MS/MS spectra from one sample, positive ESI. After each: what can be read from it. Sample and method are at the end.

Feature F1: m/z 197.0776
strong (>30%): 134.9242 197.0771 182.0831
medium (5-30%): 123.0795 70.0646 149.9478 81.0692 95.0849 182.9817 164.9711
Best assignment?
By mass alone: 95.0849 C7H11+, 81.0692 C6H9+. Eluted at 12.2 min.

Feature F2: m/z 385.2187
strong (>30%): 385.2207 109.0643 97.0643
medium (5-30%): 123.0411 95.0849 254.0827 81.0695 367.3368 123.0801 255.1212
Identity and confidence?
By mass alone: 123.0801 C8H11O+, 109.0643 C7H9O+, 97.0643 C6H9O+, 95.0849 C7H11+, 81.0695 C6H9+. Eluted at 12.3 min.

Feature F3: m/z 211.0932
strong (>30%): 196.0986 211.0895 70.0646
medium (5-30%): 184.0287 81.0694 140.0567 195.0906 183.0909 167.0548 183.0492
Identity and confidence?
By mass alone: 167.0548 C6H7N4O2+, 81.0694 C6H9+, 70.0646 C4H8N+. Possible markers: 70.0646 (proline immonium). Eluted at 12.2 min.

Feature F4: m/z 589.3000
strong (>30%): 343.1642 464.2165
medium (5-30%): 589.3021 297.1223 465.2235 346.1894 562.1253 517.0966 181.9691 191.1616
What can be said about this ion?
Ion formula probably C33H41N4O6+. Eluted at 12.2 min.

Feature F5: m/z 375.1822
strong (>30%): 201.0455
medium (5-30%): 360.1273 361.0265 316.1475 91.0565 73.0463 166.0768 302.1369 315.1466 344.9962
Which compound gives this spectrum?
[M+H]+ of C21H27ClN2O2, probably Hydroxyzine, OCCOCCN1CCN(C(c2ccccc2)c2ccc(Cl)cc2)CC1. Likely class: Benzene and substituted derivatives. Eluted at 12.3 min.
Candidates for C21H27ClN2O2 [M+H]+, with the chance of each: Hydroxyzine, OCCOCCN1CCN(C(c2ccccc2)c2ccc(Cl)cc2)CC1 (0.76); something else (0.24)
Peak assignments: m/z 201.0455 C13H10Cl+ (piece *C(c1ccccc1)c1ccc(Cl)cc1); m/z 166.0768 C13H10+•

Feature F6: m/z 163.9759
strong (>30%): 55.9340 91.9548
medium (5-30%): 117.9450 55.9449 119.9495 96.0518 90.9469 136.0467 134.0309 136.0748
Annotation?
Reads as inorganic or metal-containing ion. Eluted at 12.2 min.

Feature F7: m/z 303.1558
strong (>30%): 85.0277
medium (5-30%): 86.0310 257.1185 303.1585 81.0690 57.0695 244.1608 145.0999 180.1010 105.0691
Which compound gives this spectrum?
[M+Na]+ of C16H24O4, probably CC1CCCC=CC2CC(O)CC2C(O)C=CC(=O)O1. A better scan would help confirm this. Eluted at 12.3 min.
Candidates for C16H24O4 [M+Na]+, with the chance of each: CC1CCCC=CC2CC(O)CC2C(O)C=CC(=O)O1 (0.77); something else (0.23)
Peak assignments: m/z 145.0999 C11H13+; m/z 105.0691 C8H9+; m/z 85.0277 C4H5O2+; m/z 81.0690 C6H9+; m/z 57.0695 C4H9+

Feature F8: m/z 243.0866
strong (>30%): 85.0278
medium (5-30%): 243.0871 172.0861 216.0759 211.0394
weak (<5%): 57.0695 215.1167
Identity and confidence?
Likely lumichrome, Cc1cc2nc3[nH]c(=O)[nH]c(=O)c3nc2cc1C or a close isomer (C12H10N4O2, [M+H]+). Eluted at 12.3 min.
Candidates for C12H10N4O2 [M+H]+, with the chance of each: lumichrome, Cc1cc2nc3[nH]c(=O)[nH]c(=O)c3nc2cc1C (0.46); Cc1cc2nc3[nH]c(=O)c(=O)[nH]c3nc2cc1C (0.04); 6,9-dimethyl-1H-benzo[g]pteridine-2,4-dione, Cc1ccc(C)c2nc3c(=O)[nH]c(=O)[nH]c3nc12 (0.03); something else (0.47)
Peak assignments: m/z 243.0871 C12H11N4O2+ precursor; m/z 216.0759 C11H10N3O2+; m/z 172.0861 C10H10N3+; m/z 85.0278 C4H5O2+

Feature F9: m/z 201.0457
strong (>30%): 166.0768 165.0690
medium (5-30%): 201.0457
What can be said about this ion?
Tentatively 4-Chlorobenzhydrol, OC(c1ccccc1)c1ccc(Cl)cc1 (C13H11ClO, [M+H-H2O]+). Likely class: Benzene and substituted derivatives. Eluted at 12.3 min.
Candidates for C13H11ClO [M+H-H2O]+, with the chance of each: 4-Chlorobenzhydrol, OC(c1ccccc1)c1ccc(Cl)cc1 (0.56); something else (0.44)
Peak assignments: m/z 201.0457 C13H10Cl+ precursor; m/z 166.0768 C13H10+•; m/z 165.0690 C13H9+

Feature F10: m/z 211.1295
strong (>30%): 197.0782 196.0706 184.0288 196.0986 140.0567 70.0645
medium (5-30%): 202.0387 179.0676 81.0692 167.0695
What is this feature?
Unknown. Eluted at 12.2 min.

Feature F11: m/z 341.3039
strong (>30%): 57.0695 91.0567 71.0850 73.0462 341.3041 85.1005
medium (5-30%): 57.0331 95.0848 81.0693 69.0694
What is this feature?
Likely the lipid MG 18:0 (C21H42O4, [M+H-H2O]+). Eluted at 12.3 min.
Peak assignments: m/z 341.3041 C21H41O3+ precursor; m/z 95.0848 C7H11+; m/z 85.1005 C6H13+; m/z 81.0693 C6H9+; m/z 71.0850 C5H11+; m/z 69.0694 C5H9+; m/z 57.0695 C4H9+; m/z 57.0331 C3H5O+

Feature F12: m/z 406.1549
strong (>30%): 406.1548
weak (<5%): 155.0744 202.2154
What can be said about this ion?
[M+Na]+ of C21H25N3O2S, probably Quetiapine, OCCOCCN1CCN(C2=Nc3ccccc3Sc3ccccc32)CC1. Likely class: Benzothiazepines. Another ion of the same compound would help confirm this. Eluted at 12.2 min.

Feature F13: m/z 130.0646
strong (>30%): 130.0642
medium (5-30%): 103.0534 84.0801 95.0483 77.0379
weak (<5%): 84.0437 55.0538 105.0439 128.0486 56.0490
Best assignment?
Ion formula C9H8N+; adduct and structure open. Eluted at 12.2 min.

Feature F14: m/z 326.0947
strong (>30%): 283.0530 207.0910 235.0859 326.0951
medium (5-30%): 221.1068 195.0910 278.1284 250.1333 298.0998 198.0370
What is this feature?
Ion formula probably C17H16N3O2S+. Eluted at 12.3 min.
Peak assignments: m/z 326.0951 C17H16N3O2S+ precursor; m/z 298.0998 C16H16N3OS+; m/z 235.0859 C15H11N2O+; m/z 207.0910 C14H11N2+; m/z 195.0910 C13H11N2+

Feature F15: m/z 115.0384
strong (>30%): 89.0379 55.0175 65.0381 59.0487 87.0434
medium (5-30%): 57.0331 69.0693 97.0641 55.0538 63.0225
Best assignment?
Ion C5H7O3+, likely [M+H]+ of C5H6O3; structure open. Eluted at 12.2 min.
Candidates for C5H6O3 [M+H]+, with the chance of each: CC1=C(O)C(=O)CO1 (0.07); 2-methoxy-2H-furan-5-one, COC1C=CC(=O)O1 (0.04); 3-methoxy-2(5h)-furanone, COC1=CCOC1=O (0.04); 4-Methoxy-2(5H)-furanone, COC1=CC(=O)OC1 (0.04); something else (0.81)
Peak assignments: m/z 87.0434 C4H7O2+; m/z 59.0487 C3H7O+; m/z 57.0331 C3H5O+; m/z 55.0175 C3H3O+

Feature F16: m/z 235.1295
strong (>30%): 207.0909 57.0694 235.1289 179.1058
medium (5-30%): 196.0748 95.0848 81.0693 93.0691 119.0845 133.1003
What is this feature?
Ion formula C12H20NaO3+; adduct and structure open. Eluted at 12.2 min.
Candidates for C12H20O3 [M+Na]+, with the chance of each: Dihydrojasmonic Acid, CCCCCC1C(=O)CCC1CC(=O)O (0.27); something else (0.73)
Peak assignments: m/z 235.1289 C12H20NaO3+ precursor; m/z 179.1058 C11H15O2+; m/z 133.1003 C10H13+; m/z 119.0845 C9H11+; m/z 95.0848 C7H11+; m/z 93.0691 C7H9+; m/z 81.0693 C6H9+; m/z 57.0694 C4H9+

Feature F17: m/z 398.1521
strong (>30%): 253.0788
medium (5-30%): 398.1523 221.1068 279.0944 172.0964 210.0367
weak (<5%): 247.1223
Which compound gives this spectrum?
Ion formula C21H24N3O3S+; adduct and structure open. Eluted at 12.2 min.

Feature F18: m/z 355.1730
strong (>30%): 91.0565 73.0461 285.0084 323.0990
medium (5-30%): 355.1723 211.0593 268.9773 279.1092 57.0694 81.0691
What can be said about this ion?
Reads as siloxane background ion. Eluted at 12.3 min.

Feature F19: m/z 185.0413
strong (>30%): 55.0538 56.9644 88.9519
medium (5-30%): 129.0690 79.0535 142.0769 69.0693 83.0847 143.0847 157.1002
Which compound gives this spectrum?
Ion formula probably C12H9S+. A better scan would help confirm this. Eluted at 12.2 min.

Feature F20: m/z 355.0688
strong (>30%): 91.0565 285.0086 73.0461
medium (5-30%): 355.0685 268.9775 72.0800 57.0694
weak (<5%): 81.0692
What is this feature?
Reads as siloxane background ion. Eluted at 12.2 min.

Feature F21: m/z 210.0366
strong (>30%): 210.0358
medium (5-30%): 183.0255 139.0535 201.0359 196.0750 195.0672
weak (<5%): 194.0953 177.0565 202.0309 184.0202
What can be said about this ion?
Ion formula probably C13H8NS+. Possibly formed in the source. Eluted at 12.2 min.
Peak assignments: m/z 210.0358 C13H8NS+ precursor; m/z 184.0202 C11H6NS+; m/z 183.0255 C12H7S+; m/z 177.0565 C13H7N+•; m/z 139.0535 C11H7+

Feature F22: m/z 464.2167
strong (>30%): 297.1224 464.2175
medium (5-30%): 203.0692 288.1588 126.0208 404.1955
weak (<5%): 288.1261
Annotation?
Ion C26H30N3O5+, likely [M+H]+ of C26H29N3O5; structure open. Eluted at 12.3 min.

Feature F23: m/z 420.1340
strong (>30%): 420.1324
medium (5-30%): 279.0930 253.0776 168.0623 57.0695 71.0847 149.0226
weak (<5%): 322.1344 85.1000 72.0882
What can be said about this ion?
Tentatively O=C(O)COCCN1CCN(C2=Nc3ccccc3Sc3ccccc32)CC1 (C21H23N3O3S, [M+Na]+). Another ion of the same compound would help confirm this. Eluted at 12.2 min.
Peak assignments: m/z 420.1324 C21H23N3NaO3S+ precursor; m/z 322.1344 C19H20N3S+; m/z 279.0930 C17H15N2S+; m/z 253.0776 C15H13N2S+; m/z 168.0623 C6H11NNaO3+; m/z 149.0226 C8H5O3+; m/z 85.1000 C6H13+; m/z 71.0847 C5H11+; m/z 57.0695 C4H9+

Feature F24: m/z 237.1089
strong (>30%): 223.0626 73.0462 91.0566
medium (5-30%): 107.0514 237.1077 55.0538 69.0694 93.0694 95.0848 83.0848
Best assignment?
Reads as siloxane background ion. Eluted at 12.2 min.

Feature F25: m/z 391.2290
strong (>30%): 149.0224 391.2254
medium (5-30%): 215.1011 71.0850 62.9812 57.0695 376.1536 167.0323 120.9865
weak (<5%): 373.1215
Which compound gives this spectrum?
By mass alone: 71.0850 C5H11+, 57.0695 C4H9+. Eluted at 12.3 min.

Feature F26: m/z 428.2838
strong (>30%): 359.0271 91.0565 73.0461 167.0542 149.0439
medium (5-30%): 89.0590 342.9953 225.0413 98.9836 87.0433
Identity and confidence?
Reads as siloxane background ion. Eluted at 12.2 min.

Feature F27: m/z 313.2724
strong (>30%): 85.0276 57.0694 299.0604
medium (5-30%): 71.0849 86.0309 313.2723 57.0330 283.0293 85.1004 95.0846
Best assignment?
Tentatively the lipid MG 16:0 (C19H38O4, [M+H-H2O]+). Eluted at 12.3 min.
Peak assignments: m/z 313.2723 C19H37O3+ precursor; m/z 95.0846 C7H11+; m/z 85.1004 C6H13+; m/z 85.0276 C4H5O2+; m/z 71.0849 C5H11+; m/z 57.0694 C4H9+; m/z 57.0330 C3H5O+

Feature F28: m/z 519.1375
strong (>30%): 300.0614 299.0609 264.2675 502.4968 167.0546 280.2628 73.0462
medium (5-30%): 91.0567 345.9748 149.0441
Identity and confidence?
Reads as siloxane background ion. A better scan would help confirm this. Eluted at 12.2 min.

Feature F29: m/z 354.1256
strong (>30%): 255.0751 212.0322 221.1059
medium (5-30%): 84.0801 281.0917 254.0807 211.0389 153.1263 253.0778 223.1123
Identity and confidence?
Ion formula C19H20N3O2S+; adduct and structure open. A better scan would help confirm this. Some main peaks are unassigned, so the spectrum may be mixed. Eluted at 12.3 min.

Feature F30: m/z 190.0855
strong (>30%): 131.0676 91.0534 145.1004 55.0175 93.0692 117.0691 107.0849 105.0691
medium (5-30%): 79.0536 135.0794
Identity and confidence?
Ion formula C11H12NO2+; adduct and structure open. Eluted at 12.2 min.
Peak assignments: m/z 135.0794 C9H11O+; m/z 117.0691 C9H9+; m/z 107.0849 C8H11+; m/z 105.0691 C8H9+; m/z 93.0692 C7H9+; m/z 91.0534 C7H7+; m/z 79.0536 C6H7+; m/z 55.0175 C3H3O+

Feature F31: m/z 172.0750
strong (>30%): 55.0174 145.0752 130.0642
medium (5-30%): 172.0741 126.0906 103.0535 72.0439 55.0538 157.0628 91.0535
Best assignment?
Ion C11H10NO+, likely [M+H]+ of C11H9NO; structure open. Eluted at 12.2 min.
Candidates, with the chance of each: Indole-3-propionic acid, O=C(O)CCc1c[nH]c2ccccc12 as [M+H-H2O]+ (0.08); 1-indol-1-ylprop-2-en-1-one, C=CC(=O)n1ccc2ccccc21 as [M+H]+ (0.05); 1-(1H-indol-3-yl)prop-2-en-1-one, C=CC(=O)c1c[nH]c2ccccc12 as [M+H]+ (0.05); something else (0.82)
Peak assignments: m/z 172.0741 C11H10NO+ precursor; m/z 130.0642 C9H8N+; m/z 103.0535 C8H7+; m/z 91.0535 C7H7+; m/z 72.0439 C3H6NO+; m/z 55.0174 C3H3O+

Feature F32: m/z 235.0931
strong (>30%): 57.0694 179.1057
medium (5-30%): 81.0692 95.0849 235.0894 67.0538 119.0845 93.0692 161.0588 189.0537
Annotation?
Ion formula probably C11H16NaO4+. Eluted at 12.3 min.
Peak assignments: m/z 161.0588 C10H9O2+; m/z 119.0845 C9H11+; m/z 95.0849 C7H11+; m/z 93.0692 C7H9+; m/z 81.0692 C6H9+; m/z 67.0538 C5H7+; m/z 57.0694 C4H9+

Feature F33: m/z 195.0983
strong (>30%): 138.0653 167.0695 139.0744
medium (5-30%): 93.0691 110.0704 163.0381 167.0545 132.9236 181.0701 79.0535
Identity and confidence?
Ion formula probably C9H16NaO3+. Possibly formed in the source. Eluted at 12.3 min.

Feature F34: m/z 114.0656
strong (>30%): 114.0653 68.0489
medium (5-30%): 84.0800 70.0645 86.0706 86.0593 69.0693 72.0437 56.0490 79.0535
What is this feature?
Ion C4H8N3O+, likely [M+H]+ of C4H7N3O; structure open. Eluted at 12.3 min.

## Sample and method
Source: Homo sapiens
Acquired on: Orbitrap Fusion Lumos
Sample: material: plasma (NIST SRM 1950); method: C18 HSS T3, positive mode; extract: cold ethanol protein precipitation
Data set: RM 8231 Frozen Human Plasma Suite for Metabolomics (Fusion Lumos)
